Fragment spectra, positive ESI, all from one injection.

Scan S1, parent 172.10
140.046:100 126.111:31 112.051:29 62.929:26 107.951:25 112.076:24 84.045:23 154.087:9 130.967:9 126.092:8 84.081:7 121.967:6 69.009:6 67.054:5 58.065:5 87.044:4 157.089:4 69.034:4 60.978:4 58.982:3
Unassigned. Elutes at 5.8 min.

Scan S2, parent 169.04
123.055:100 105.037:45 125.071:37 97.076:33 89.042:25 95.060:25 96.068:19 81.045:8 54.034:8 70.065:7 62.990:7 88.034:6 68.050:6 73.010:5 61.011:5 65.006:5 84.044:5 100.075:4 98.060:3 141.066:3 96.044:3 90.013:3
Fragments with one fitting formula: 95.060 C5H7N2+. Elutes at 5.8 min.

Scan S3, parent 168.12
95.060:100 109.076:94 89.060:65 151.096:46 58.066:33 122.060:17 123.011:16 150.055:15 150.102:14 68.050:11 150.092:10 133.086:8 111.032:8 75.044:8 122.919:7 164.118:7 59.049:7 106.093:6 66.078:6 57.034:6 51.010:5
Unassigned. Elutes at 5.9 min.

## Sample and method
Source: Homo sapiens
Instrument: Q Exactive
Preparation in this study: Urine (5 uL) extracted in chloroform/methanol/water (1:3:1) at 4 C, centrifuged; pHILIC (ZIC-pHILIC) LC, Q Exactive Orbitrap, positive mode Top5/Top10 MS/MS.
Material: urine
Clinical group: resistant hypertension patients
Smoking: ExSmoker
Extract: chloroform/methanol/water (1:3:1)
Method: pHILIC, Q Exactive, positive mode MS/MS
Project: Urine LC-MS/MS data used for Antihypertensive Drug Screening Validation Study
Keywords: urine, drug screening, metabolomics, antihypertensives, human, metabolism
